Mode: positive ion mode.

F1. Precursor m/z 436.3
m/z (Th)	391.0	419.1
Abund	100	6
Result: Ion formula probably C26H46NO4+. The call may need more than this one scan. tR 14.7 min. Collision energy 35.

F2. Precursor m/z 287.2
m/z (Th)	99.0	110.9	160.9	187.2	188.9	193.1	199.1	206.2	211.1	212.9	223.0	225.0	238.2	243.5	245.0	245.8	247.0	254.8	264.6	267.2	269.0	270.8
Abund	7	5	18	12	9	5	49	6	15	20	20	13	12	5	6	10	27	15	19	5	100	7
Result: Ion formula probably C16H31O4+. The call may need more than this one scan. tR 14.7 min. Collision energy 35.

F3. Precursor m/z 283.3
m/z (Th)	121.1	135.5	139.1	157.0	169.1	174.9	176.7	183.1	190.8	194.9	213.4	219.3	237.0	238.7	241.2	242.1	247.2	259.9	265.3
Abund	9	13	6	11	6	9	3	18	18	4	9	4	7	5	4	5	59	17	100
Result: Ion formula probably C18H35O2+. The call may need more than this one scan. tR 14.7 min. Collision energy 35.

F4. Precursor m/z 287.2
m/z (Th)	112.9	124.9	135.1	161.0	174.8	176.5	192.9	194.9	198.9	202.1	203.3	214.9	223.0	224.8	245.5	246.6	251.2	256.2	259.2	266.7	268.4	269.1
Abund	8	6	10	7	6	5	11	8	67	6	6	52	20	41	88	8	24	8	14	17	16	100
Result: Ion formula probably C16H31O4+. The call may need more than this one scan. tR 14.7 min. Collision energy 35.

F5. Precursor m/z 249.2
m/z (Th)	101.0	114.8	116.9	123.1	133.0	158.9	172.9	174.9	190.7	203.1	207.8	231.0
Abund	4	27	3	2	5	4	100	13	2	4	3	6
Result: Ion formula probably C13H29O4+. The call may need more than this one scan. tR 14.9 min. Collision energy 35.

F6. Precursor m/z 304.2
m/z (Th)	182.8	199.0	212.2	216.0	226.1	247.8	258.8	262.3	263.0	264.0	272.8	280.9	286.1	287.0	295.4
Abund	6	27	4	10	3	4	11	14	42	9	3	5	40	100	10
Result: Ion formula probably C16H34NO4+. The call may need more than this one scan. tR 15.0 min. Collision energy 35.

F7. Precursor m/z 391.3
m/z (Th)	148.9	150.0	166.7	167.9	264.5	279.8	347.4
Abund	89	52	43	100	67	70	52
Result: Ion formula probably C24H39O4+. The call may need more than this one scan. tR 15.0 min. Collision energy 35.

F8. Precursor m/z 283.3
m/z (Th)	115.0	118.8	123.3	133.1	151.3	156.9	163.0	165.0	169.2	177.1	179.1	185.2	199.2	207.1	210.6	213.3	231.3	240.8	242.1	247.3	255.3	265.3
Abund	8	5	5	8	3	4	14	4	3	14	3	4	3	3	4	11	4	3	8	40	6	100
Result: Ion formula probably C18H35O2+. The call may need more than this one scan. tR 15.1 min. Collision energy 35.

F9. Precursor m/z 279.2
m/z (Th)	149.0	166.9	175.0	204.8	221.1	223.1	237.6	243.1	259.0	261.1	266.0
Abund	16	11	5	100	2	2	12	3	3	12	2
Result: Ion formula probably C16H23O4+. The call may need more than this one scan. tR 15.3 min. Collision energy 35.

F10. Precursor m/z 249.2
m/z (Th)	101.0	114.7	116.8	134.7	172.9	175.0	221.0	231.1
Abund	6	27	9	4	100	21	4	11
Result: Ion formula probably C13H29O4+. The call may need more than this one scan. tR 15.4 min. Collision energy 35.

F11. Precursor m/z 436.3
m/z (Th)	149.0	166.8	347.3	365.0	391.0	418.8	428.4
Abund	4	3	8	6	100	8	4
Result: Ion formula probably C26H46NO4+. The call may need more than this one scan. tR 15.5 min. Collision energy 35.

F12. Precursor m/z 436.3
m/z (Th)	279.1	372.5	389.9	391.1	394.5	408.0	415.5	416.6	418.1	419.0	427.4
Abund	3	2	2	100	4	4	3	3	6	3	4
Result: Ion formula probably C26H46NO4+. The call may need more than this one scan. tR 15.5 min. Collision energy 35.

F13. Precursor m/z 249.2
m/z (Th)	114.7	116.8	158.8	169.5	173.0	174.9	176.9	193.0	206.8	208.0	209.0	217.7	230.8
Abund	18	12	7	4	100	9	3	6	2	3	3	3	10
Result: Ion formula probably C13H29O4+. The call may need more than this one scan. tR 15.8 min. Collision energy 35.

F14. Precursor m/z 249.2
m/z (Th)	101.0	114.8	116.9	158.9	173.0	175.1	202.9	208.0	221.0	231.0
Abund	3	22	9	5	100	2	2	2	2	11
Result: Ion formula probably C13H29O4+. The call may need more than this one scan. tR 16.2 min. Collision energy 35.

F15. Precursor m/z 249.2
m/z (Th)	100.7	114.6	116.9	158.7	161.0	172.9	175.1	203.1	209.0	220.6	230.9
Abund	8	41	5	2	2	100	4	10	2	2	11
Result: Ion formula probably C13H29O4+. The call may need more than this one scan. tR 16.2 min. Collision energy 35.

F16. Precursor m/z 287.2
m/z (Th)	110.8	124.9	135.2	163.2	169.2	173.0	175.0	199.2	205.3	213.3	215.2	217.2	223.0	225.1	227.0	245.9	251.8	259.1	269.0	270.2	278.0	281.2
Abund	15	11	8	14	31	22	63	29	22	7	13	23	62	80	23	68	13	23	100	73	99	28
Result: Ion formula probably C16H31O4+. The call may need more than this one scan. tR 16.4 min. Collision energy 35.

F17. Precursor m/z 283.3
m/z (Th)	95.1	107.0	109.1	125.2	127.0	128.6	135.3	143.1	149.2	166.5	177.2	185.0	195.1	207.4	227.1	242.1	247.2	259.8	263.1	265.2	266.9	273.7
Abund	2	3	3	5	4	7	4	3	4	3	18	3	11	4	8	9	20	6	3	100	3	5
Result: Ion formula probably C18H35O2+. A better scan would help confirm this. tR 16.5 min. Collision energy 35.

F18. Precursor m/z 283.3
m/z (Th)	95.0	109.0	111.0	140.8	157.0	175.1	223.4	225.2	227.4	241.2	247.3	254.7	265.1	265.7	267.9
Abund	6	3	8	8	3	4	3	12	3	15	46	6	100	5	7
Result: Ion formula probably C18H35O2+. A better scan would help confirm this. tR 16.6 min. Collision energy 35.

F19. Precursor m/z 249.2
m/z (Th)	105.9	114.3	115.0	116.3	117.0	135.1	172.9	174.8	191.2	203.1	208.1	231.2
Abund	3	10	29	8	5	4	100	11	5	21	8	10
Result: Ion formula probably C13H29O4+. The call may need more than this one scan. tR 16.6 min. Collision energy 35.

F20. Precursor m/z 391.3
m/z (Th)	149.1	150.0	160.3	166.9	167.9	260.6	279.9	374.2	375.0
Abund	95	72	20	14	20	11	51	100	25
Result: Ion formula probably C24H39O4+. The call may need more than this one scan. tR 16.7 min. Collision energy 35.

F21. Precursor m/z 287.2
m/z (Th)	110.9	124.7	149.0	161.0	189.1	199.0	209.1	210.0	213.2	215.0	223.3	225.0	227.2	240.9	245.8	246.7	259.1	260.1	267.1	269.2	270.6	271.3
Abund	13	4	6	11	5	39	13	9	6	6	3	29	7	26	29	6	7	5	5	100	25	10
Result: Ion formula probably C16H31O4+. The call may need more than this one scan. tR 16.8 min. Collision energy 35.

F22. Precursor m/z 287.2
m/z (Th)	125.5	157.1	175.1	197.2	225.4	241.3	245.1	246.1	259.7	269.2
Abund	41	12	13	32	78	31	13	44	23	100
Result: Ion formula probably C16H31O4+. The call may need more than this one scan. tR 16.8 min. Collision energy 35.

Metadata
Mass spectrometer: LTQ-FT (Thermo Fisher Scientific)
Run details: a blank or control run
Dataset: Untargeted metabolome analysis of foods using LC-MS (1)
